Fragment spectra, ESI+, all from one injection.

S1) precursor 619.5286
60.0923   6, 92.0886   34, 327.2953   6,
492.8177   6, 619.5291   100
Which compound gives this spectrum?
Ion formula C37H72NaO5+; adduct and structure open. Another ion of the same compound would help confirm this. Eluted at 689 s.

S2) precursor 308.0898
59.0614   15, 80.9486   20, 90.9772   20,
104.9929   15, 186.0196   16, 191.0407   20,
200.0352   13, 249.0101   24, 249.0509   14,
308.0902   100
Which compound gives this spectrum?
Formula: undetermined. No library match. Eluted at 40 s.

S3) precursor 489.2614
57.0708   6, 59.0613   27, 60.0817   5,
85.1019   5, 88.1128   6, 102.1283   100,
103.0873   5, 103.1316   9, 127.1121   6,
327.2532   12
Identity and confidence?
By mass alone: 127.1121 C8H15O+, 102.1283 C6H16N+, 88.1128 C5H14N+, 85.1019 C6H13+. Formula: undetermined. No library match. Eluted at 53 s.

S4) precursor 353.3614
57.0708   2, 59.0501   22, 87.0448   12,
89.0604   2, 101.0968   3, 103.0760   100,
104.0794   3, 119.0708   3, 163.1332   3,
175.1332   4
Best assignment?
Tentative composition C23H46NO+. What was isolated is the M+1 isotope of that ion. Eluted at 303 s.

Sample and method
Organism or sample type: Homo sapiens
This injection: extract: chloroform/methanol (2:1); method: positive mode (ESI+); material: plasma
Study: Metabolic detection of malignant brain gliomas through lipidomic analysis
